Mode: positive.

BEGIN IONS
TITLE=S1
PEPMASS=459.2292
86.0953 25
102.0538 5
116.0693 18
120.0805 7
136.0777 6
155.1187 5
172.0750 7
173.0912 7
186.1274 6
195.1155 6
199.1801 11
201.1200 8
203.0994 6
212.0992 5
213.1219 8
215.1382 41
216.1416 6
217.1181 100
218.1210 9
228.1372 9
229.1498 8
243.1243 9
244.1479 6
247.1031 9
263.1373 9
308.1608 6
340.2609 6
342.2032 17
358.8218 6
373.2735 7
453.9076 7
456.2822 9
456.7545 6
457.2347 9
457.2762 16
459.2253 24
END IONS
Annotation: Fragments with one fitting formula: 173.0912 C7H13N2O3+, 120.0805 C8H10N+. Retention time: 163 s.

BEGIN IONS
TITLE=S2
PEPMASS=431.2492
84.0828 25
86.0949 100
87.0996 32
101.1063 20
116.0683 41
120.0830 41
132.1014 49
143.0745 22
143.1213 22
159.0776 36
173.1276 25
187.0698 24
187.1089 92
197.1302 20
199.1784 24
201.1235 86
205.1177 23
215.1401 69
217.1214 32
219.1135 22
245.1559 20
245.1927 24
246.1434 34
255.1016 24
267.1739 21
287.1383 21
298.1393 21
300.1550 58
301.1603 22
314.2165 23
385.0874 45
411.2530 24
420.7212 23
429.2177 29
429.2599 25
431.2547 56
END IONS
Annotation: Fragments with one fitting formula: 132.1014 C6H14NO2+, 101.1063 C5H13N2+. Retention time: 161 s.

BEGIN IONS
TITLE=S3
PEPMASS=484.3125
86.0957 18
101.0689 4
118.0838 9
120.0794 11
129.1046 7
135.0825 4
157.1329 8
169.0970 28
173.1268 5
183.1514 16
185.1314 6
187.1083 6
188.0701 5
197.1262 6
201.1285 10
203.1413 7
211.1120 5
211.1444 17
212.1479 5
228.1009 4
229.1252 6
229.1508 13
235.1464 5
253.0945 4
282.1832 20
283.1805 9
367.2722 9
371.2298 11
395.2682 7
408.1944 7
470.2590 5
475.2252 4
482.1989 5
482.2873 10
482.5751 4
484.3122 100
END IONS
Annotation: Ion C23H42N5O6+, likely [M+H]+ of C23H41N5O6; structure open. A better scan would help confirm this. Retention time: 163 s.
Peak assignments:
86.0957 C5H12N+
157.1329 C8H17N2O+
169.0970 C8H13N2O2+
185.1314 C14H17+
188.0701 C11H10NO2+
197.1262 C8H15N5O+•
203.1413 C12H17N3+•
211.1120 C15H15O+
211.1444 C11H19N2O2+
228.1009 C14H14NO2+
235.1464 C18H19+
395.2682 C23H33N5O+•
484.3122 precursor

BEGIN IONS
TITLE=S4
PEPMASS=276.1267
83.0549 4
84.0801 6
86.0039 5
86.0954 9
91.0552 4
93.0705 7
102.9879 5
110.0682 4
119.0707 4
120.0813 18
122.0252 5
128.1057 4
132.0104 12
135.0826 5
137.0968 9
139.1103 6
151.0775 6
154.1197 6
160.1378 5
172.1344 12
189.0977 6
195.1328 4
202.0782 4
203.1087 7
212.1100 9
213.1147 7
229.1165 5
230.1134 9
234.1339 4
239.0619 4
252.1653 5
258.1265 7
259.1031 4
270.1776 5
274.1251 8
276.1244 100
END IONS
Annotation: Best ion formula, uncertain: C12H22NO4S+. A better scan would help confirm this. Retention time: 160 s.

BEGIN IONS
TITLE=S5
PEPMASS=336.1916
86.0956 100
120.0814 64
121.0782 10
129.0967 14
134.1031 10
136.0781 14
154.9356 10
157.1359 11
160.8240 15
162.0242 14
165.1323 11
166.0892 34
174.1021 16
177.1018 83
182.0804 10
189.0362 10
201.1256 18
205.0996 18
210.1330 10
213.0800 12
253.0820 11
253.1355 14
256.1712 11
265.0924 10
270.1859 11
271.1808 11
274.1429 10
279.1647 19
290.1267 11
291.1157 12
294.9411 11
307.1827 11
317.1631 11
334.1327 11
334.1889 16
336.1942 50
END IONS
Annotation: Fragments with one fitting formula: 174.1021 C10H12N3+, 86.0956 C5H12N+. Possible markers: 86.0956 (leucine or isoleucine immonium). Retention time: 163 s.

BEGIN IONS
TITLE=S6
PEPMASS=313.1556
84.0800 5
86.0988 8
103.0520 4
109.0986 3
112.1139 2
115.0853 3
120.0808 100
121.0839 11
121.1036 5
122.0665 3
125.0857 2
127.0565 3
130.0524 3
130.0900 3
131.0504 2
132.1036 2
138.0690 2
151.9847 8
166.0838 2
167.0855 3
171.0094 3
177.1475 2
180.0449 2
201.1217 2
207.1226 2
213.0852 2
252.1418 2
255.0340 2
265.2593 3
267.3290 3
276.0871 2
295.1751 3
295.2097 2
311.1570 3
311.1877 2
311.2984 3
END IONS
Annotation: Tentatively Phe-Phe, NC(Cc1ccccc1)C(=O)NC(Cc1ccccc1)C(=O)O or a related isomer (C18H20N2O3, [M+H]+). A better scan would help confirm this. Retention time: 165 s.
Chance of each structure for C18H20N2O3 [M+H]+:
Phe-Phe, NC(Cc1ccccc1)C(=O)NC(Cc1ccccc1)C(=O)O 0.32
none of these 0.68
Peak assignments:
84.0800 C5H10N+
120.0808 C8H10N+

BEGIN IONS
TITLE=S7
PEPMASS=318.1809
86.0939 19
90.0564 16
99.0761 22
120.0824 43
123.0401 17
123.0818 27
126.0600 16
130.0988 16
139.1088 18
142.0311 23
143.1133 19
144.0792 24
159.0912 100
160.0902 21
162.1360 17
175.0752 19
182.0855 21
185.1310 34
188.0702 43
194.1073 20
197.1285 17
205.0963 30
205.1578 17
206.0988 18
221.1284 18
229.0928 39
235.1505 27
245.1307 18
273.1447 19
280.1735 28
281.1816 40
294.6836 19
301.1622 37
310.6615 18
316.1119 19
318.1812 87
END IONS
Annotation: Best ion formula, uncertain: C17H24N3O3+. Retention time: 166 s.

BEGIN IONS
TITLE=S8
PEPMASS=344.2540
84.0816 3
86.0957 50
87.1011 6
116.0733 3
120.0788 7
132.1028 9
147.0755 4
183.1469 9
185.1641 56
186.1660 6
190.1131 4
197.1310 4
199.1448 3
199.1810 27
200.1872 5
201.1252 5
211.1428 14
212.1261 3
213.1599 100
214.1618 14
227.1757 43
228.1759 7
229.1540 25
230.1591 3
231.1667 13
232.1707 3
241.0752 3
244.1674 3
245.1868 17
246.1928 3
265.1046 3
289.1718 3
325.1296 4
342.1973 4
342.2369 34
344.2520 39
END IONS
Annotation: Tentatively Ile-Val-Leu, CCC(C)C(N)C(=O)NC(C(=O)NC(CC(C)C)C(=O)O)C(C)C or a related isomer (C17H33N3O4, [M+H]+). Retention time: 166 s.
Peak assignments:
86.0957 C5H12N+
147.0755 C5H11N2O3+
185.1641 C10H21N2O+
211.1428 C11H19N2O2+
213.1599 C11H21N2O2+
227.1757 C12H23N2O2+
229.1540 C11H21N2O3+
245.1868 C15H23N3+•
344.2520 precursor

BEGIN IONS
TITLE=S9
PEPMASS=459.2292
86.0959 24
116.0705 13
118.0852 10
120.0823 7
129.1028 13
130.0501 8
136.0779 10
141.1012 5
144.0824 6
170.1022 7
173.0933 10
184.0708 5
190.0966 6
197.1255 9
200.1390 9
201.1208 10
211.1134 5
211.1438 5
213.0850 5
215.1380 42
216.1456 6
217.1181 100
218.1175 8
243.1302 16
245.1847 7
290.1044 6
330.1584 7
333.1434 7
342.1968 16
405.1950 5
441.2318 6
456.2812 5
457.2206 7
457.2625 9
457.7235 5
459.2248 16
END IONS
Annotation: Fragments with one fitting formula: 130.0501 C5H8NO3+, 118.0852 C5H12NO2+, 116.0705 C5H10NO2+, 86.0959 C5H12N+. Retention time: 162 s.

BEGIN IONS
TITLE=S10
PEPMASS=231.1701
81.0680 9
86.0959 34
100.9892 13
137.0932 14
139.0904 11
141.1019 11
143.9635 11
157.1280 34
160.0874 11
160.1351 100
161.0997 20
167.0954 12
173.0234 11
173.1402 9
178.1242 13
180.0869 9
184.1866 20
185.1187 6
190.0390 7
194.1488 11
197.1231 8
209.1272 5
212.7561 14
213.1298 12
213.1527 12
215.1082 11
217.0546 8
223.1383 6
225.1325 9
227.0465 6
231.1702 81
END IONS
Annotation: The ion is C11H23N2O3+. A better scan would help confirm this. Much of the strong signal is not assigned to this ion. Retention time: 160 s.

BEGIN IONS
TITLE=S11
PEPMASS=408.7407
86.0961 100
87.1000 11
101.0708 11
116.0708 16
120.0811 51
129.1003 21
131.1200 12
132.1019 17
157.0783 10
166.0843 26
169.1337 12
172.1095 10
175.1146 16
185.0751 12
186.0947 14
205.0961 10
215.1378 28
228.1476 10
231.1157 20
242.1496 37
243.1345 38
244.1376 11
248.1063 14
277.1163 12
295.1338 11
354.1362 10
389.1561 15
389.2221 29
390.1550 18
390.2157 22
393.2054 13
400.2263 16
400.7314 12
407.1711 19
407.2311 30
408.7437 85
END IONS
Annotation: Fragments with one fitting formula: 169.1337 C9H17N2O+, 132.1019 C6H14NO2+, 120.0811 C8H10N+, 116.0708 C5H10NO2+, 101.0708 C4H9N2O+, 86.0961 C5H12N+. Possible markers: 120.0811 (phenylalanine immonium), 86.0961 (leucine or isoleucine immonium). Retention time: 166 s.

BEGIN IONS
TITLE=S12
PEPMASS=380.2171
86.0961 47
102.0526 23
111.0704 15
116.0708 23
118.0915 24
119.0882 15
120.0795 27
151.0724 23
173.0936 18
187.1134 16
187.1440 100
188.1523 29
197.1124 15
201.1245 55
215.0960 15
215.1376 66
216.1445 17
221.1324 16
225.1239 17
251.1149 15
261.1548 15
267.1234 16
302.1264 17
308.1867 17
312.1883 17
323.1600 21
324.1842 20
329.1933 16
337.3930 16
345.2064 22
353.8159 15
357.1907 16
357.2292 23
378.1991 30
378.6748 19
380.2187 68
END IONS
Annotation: Ion C19H30N3O5+, likely [M+H]+ of C19H29N3O5; structure open. Likely class: Polypeptides. A better scan would help confirm this. Retention time: 163 s.
Peak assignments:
86.0961 C5H12N+
116.0708 C5H10NO2+
120.0795 C8H10N+
173.0936 C10H11N3+•
187.1440 C9H19N2O2+
197.1124 C6H17N2O5+
201.1245 C12H15N3+•
215.1376 C10H19N2O3+
221.1324 C17H17+
251.1149 C13H17NO4+•
267.1234 C17H17NO2+•
302.1264 C16H18N2O4+•
323.1600 C16H23N2O5+ (C3H7N lost)
329.1933 C15H27N3O5+•
380.2187 precursor

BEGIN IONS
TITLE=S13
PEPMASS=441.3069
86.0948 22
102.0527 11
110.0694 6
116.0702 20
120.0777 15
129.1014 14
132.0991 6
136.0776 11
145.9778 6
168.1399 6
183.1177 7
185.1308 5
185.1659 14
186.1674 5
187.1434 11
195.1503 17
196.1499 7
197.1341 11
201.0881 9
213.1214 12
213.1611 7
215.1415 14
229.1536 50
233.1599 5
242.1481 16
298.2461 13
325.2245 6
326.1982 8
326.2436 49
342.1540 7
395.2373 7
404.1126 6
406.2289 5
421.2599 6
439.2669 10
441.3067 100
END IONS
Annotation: Best ion formula, uncertain: C22H41N4O5+. Retention time: 167 s.
Peak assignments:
116.0702 C5H10NO2+
129.1014 C6H13N2O+
187.1434 C9H19N2O2+
229.1536 C11H21N2O3+
233.1599 C9H21N4O3+
242.1481 C11H20N3O3+
325.2245 C18H31NO4+•
326.1982 C20H26N2O2+•
326.2436 C17H32N3O3+
441.3067 precursor

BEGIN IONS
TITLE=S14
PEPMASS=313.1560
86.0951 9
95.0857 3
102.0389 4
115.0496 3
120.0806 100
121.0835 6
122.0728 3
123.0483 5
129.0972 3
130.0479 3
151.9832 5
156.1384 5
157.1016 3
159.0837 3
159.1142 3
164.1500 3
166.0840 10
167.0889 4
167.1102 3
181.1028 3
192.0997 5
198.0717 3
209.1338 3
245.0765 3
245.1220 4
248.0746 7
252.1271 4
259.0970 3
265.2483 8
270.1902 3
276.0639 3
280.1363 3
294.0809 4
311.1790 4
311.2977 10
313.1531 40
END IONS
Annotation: Tentatively Phe-Phe, NC(Cc1ccccc1)C(=O)NC(Cc1ccccc1)C(=O)O or a related isomer (C18H20N2O3, [M+H]+). A better scan would help confirm this. Retention time: 164 s.
Chance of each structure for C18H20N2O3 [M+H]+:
Phe-Phe, NC(Cc1ccccc1)C(=O)NC(Cc1ccccc1)C(=O)O 0.32
none of these 0.68
Peak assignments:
120.0806 C8H10N+
313.1531 precursor

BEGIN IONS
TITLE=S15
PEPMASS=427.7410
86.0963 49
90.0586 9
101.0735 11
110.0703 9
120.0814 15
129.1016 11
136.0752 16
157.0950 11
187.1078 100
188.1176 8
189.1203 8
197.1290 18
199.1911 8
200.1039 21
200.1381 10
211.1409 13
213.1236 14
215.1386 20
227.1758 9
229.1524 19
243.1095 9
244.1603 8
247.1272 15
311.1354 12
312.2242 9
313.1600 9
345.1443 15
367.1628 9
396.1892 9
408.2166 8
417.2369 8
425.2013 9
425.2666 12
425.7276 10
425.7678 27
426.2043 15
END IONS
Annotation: Fragments with one fitting formula: 136.0752 C8H10NO+, 110.0703 C5H8N3+, 86.0963 C5H12N+. Possible markers: 136.0752 (tyrosine immonium), 86.0963 (leucine or isoleucine immonium). Retention time: 163 s.

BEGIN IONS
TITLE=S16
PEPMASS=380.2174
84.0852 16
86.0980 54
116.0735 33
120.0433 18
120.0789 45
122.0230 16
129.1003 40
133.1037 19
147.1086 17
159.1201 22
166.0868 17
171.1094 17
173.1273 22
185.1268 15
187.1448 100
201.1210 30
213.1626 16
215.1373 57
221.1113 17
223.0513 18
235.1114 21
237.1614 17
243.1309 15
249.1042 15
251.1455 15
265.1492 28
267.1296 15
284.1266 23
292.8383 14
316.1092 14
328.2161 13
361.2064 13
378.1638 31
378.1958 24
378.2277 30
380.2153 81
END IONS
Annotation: Best ion formula, uncertain: C19H30N3O5+. Retention time: 165 s.

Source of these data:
Organism or sample type: Mus musculus
MS platform: maXis
Preparation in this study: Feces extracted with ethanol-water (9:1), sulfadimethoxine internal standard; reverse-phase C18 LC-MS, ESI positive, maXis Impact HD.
Treatment: high-fat diet
Extract: ethanol-water (9:1)
Method: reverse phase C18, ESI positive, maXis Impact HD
Antibiotics: none
Health: HCC
Material: feces
Time: 11 months
Strain: C57Bl/6
Title: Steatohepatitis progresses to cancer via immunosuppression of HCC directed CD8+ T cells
